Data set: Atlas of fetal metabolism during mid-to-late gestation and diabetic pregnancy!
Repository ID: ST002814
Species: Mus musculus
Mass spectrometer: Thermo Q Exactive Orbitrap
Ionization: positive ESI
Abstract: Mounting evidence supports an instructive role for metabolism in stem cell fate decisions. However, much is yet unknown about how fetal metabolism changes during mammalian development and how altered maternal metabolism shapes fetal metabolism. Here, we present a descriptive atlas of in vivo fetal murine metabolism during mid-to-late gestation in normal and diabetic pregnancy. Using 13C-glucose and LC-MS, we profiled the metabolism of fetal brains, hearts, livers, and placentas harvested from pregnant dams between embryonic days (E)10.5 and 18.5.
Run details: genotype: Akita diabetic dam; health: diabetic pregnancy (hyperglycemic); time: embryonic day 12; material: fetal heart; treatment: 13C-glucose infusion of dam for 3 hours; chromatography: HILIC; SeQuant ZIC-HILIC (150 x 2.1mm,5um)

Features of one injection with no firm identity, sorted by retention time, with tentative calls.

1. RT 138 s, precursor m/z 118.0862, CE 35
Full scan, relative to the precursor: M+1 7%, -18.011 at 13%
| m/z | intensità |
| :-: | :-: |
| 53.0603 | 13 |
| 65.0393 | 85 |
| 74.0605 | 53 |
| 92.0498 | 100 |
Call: Fragment formulas: 74.0605 C3H8NO+, 65.0393 C5H5+. Best ion formula, uncertain: C5H12NO2+.

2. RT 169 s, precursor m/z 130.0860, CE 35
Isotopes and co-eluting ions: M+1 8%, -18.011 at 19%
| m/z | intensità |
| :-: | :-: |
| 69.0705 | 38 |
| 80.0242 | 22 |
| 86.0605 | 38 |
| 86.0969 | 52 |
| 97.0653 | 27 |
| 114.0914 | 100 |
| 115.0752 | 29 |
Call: Neutral losses: CO2 to 86.0969. Assigned ions: 86.0969 C5H12N+, 69.0705 C5H9+. Best ion formula, uncertain: C6H12NO2+.

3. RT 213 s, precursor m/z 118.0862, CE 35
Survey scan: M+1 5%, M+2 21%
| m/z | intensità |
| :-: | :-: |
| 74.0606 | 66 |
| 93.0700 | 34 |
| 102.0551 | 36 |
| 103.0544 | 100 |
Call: Assigned ions: 102.0551 C4H8NO2+, 74.0606 C3H8NO+. The ion is C5H12NO2+. Some main peaks are unassigned, so the spectrum may be mixed.

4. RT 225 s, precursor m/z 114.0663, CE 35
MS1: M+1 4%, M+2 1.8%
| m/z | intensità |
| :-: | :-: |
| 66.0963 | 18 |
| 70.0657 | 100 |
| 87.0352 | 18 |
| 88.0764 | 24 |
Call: Best ion formula, uncertain: C4H8N3O+. This scan alone may not settle the call.

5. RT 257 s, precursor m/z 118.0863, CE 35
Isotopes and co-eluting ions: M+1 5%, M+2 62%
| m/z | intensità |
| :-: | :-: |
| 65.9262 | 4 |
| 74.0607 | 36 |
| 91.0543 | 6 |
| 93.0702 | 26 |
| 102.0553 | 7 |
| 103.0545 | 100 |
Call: Peaks explained: 102.0553 C4H8NO2+, 74.0607 C3H8NO+. The ion is C5H12NO2+. Some main peaks are unassigned, so the spectrum may be mixed.

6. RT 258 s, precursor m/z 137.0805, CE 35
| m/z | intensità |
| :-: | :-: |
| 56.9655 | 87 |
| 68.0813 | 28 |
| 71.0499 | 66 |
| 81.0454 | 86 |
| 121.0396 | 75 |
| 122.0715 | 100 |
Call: Best ion formula, uncertain: C5H13O4+. Some main peaks are unassigned, so the spectrum may be mixed. The spectrum may be mixed.

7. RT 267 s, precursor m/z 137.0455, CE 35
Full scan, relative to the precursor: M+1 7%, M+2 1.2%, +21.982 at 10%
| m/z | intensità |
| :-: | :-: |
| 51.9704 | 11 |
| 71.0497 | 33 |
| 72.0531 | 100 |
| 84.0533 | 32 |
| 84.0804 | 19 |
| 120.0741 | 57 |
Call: The ion is C5H5N4O+. This scan alone may not settle the call. Some main peaks are unassigned, so the spectrum may be mixed.

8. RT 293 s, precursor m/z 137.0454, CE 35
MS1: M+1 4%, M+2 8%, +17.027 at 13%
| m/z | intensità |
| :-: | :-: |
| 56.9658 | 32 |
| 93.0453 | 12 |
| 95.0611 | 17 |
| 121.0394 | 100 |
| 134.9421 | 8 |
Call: The ion is C5H5N4O+. This scan alone may not settle the call. Some main peaks are unassigned, so the spectrum may be mixed.

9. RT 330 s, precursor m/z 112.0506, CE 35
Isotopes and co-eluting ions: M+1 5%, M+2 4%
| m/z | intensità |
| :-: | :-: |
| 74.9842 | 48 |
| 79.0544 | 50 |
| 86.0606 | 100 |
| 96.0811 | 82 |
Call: The ion is C4H6N3O+. This scan alone may not settle the call. Some main peaks are unassigned, so the spectrum may be mixed.

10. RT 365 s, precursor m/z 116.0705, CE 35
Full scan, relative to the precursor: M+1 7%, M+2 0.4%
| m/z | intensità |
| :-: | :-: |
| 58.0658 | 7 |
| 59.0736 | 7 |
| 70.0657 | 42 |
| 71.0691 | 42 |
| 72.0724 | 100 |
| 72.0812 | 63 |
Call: Neutral losses: CO2 to 72.0812, CH2O2 to 70.0657. Fragments: 72.0812 C4H10N+, 70.0657 C4H8N+, 58.0658 C3H8N+. Best ion formula, uncertain: C5H10NO2+. Some main peaks are unassigned, so the spectrum may be mixed.

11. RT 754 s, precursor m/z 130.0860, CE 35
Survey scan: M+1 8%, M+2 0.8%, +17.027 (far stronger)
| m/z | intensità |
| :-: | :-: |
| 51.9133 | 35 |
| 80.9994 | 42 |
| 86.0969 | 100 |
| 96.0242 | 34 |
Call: Neutral losses: CO2 to 86.0969. The ion is C6H12NO2+. Some main peaks are unassigned, so the spectrum may be mixed.

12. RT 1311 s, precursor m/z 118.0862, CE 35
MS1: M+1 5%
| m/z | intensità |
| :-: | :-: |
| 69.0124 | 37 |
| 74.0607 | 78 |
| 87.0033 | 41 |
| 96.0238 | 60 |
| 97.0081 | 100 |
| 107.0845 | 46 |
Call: The ion is C5H12NO2+. This scan alone may not settle the call. Some main peaks are unassigned, so the spectrum may be mixed.

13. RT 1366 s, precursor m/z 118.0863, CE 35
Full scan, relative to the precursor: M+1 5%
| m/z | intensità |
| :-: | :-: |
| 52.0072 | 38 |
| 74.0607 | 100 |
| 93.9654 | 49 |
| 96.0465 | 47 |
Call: Best ion formula, uncertain: C5H12NO2+. Some main peaks are unassigned, so the spectrum may be mixed.
